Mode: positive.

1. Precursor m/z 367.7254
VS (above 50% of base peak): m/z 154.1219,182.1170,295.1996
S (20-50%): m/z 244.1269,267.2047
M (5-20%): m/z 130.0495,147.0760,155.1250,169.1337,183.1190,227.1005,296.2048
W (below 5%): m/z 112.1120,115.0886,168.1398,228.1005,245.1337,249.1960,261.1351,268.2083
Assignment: Small ions: 130.0495 C5H8NO3+. It comes off at 6.6 min.

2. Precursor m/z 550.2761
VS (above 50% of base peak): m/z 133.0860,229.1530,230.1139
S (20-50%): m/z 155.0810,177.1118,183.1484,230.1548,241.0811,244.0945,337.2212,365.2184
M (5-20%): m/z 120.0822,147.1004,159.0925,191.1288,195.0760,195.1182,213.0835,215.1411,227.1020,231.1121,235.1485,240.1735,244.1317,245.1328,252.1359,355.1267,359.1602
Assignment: Small ions: 133.0860 C6H13O3+. It comes off at 6.7 min.

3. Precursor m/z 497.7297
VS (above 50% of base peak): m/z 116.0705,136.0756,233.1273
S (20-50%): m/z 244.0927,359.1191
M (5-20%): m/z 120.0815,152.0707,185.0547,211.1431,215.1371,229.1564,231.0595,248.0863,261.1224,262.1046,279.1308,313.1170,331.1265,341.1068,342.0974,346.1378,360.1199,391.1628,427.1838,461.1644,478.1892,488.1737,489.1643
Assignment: Small ions: 152.0707 C8H10NO2+, 136.0756 C8H10NO+, 116.0705 C5H10NO2+. It comes off at 6.7 min.

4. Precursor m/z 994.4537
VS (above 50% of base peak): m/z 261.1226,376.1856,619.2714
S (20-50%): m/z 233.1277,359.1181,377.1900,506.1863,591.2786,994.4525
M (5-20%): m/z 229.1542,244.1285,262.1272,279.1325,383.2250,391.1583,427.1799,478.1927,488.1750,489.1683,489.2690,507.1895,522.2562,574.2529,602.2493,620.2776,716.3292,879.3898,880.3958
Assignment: Best ion formula, uncertain: C47H64N9O15+. It comes off at 6.7 min.
Assigned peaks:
  229.1542: C11H21N2O3+
  233.1277: C13H17N2O2+
  261.1226: C14H17N2O3+
  279.1325: C14H19N2O4+
  994.4525: C47H64N9O15+ (precursor)

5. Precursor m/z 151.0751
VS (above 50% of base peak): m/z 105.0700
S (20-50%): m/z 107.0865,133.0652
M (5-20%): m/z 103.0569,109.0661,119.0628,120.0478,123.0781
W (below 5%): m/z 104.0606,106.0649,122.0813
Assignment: Best ion formula, uncertain: C9H11O2+. This spectrum alone may not be enough to confirm it. It comes off at 6.7 min.
Assigned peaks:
  105.0700: C8H9+
  133.0652: C9H9O+

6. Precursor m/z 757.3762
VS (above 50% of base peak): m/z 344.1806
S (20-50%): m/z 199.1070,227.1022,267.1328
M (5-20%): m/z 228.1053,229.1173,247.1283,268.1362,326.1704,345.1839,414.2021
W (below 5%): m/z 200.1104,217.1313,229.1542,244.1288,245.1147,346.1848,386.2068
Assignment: Best ion formula, uncertain: C37H53N6O11+. It comes off at 6.8 min.
Assigned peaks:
  199.1070: C9H15N2O3+
  229.1173: C10H17N2O4+
  326.1704: C15H24N3O5+
  344.1806: C15H26N3O6+
  414.2021: C22H28N3O5+

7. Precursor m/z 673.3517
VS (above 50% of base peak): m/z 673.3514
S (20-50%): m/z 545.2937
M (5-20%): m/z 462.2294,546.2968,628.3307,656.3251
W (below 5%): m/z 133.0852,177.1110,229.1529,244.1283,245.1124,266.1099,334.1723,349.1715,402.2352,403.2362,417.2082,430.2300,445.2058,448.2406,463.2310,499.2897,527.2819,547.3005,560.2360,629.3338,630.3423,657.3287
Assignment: Likely formula C31H50N6O9 ([M+Na]+, ion C31H50N6NaO9+). It comes off at 6.8 min.
Assigned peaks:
  244.1283: C10H18N3O4+
  462.2294: C20H33N5NaO6+
  628.3307: C30H47N5NaO8+
  630.3423: C30H49N5NaO8+
  656.3251: C31H47N5NaO9+
  673.3514: C31H50N6NaO9+ (precursor)

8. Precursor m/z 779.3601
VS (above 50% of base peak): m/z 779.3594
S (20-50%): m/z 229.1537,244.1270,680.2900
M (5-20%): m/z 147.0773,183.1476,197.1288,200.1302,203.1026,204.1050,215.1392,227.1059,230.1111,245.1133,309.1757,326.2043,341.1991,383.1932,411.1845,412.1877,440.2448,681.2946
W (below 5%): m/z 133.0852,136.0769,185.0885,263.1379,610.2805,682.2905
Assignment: Best ion formula, uncertain: C37H52N6NaO11+. Another ion of the same compound would help confirm this. It comes off at 6.9 min.
Assigned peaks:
  147.0773: C8H12NaO+
  183.1476: C10H19N2O+
  200.1302: C13H16N2+•
  227.1059: C15H15O2+
  229.1537: C11H21N2O3+
  230.1111: C7H17N3NaO4+
  263.1379: C14H19N2O3+
  610.2805: C29H41N5NaO8+
  779.3594: C37H52N6NaO11+ (precursor)

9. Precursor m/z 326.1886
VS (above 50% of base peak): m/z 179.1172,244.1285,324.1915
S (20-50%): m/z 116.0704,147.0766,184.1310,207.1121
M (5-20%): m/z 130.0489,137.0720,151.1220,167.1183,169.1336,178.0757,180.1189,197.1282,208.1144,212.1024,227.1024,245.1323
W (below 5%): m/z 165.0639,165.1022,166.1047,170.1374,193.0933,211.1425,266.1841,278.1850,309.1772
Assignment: Small ions: 169.1336 C9H17N2O+, 167.1183 C9H15N2O+, 151.1220 C9H15N2+, 116.0704 C5H10NO2+. It comes off at 6.9 min.

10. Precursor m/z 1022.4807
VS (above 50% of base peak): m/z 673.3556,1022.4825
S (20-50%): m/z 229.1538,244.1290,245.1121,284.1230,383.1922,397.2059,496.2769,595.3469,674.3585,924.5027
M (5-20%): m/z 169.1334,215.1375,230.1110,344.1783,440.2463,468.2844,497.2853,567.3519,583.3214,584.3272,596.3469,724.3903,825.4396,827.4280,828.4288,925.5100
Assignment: Mass differences fit H3PO4 to 924.5027. Small ions: 169.1334 C9H17N2O+. It comes off at 6.9 min.

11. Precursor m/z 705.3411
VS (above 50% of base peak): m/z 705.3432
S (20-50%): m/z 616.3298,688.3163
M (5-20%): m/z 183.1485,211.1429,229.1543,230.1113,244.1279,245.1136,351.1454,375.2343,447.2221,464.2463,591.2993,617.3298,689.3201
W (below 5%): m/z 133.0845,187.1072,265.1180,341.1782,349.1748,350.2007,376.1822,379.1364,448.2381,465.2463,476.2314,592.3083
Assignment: Ranked ion formulas (unconfirmed): C30H54N2NaO15+ (100% of fragment height). Mass differences fit NH3 to 688.3163. It comes off at 6.9 min.

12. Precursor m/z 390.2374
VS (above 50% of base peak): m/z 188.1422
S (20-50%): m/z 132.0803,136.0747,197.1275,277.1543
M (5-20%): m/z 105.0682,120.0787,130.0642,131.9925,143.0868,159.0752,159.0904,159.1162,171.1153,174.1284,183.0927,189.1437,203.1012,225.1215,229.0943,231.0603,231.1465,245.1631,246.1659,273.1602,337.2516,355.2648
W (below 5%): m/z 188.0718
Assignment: Best ion formula, uncertain: C21H32N3O4+. A better scan would help confirm this. It comes off at 6.9 min.
Assigned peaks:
  130.0642: C9H8N+
  132.0803: C9H10N+
  136.0747: C8H10NO+
  159.0752: C6H11N2O3+
  159.0904: C10H11N2+
  159.1162: C12H15+
  171.1153: C13H15+
  188.1422: C13H18N+
  197.1275: C10H17N2O2+
  203.1012: C8H15N2O4+
  225.1215: C11H17N2O3+
  245.1631: C15H21N2O+
  273.1602: C16H21N2O2+
  277.1543: C15H21N2O3+

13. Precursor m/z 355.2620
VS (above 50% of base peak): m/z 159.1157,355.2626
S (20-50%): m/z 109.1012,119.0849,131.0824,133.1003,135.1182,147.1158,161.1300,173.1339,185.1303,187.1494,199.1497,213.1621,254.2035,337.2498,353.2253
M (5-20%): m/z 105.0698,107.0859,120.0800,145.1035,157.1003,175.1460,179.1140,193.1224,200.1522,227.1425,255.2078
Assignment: Mass differences fit H2O to 337.2498. Small ions: 159.1157 C12H15+, 157.1003 C12H13+, 147.1158 C11H15+, 133.1003 C10H13+, 119.0849 C9H11+, 109.1012 C8H13+, 107.0859 C8H11+, 105.0698 C8H9+. It comes off at 7.0 min.

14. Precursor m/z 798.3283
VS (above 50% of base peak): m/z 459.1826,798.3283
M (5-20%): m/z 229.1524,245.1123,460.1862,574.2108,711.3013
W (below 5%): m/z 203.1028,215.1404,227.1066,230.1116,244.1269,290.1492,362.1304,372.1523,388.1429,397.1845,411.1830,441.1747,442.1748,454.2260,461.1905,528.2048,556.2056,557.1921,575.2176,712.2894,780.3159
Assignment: Likely formula C35H49N7O13 ([M+Na]+, ion C35H49N7NaO13+). Another ion of the same compound would help confirm this. It comes off at 7.0 min.
Assigned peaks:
  229.1524: C9H22N2NaO3+
  780.3159: C35H47N7NaO12+
  798.3283: C35H49N7NaO13+ (precursor)

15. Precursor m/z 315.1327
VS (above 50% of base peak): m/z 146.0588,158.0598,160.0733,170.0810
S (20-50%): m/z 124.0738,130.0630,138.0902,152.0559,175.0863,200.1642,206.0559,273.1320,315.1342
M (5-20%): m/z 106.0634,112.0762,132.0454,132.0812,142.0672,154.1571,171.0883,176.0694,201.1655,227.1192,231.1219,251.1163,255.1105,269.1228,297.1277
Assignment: Likely formula C17H18N2O4 ([M+H]+, ion C17H19N2O4+). It comes off at 7.0 min.
Assigned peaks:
  112.0762: C6H10NO+
  132.0812: C9H10N+
  138.0902: C8H12NO+
  146.0588: C9H8NO+
  158.0598: C10H8NO+
  170.0810: C8H12NO3+
  175.0863: C10H11N2O+
  176.0694: C10H10NO2+
  206.0559: C11H10O4+•
  251.1163: C16H15N2O+
  255.1105: C15H15N2O2+
  315.1342: C17H19N2O4+ (precursor)

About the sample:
Acquired on: maXis
Study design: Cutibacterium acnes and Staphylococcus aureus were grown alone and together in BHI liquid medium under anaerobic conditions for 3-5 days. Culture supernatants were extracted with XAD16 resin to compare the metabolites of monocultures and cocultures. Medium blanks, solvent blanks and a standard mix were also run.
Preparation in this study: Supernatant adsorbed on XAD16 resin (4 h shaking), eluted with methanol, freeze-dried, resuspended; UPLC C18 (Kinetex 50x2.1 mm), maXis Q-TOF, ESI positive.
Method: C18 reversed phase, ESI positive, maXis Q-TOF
Run type: medium control
Medium: BHI liquid medium
Study: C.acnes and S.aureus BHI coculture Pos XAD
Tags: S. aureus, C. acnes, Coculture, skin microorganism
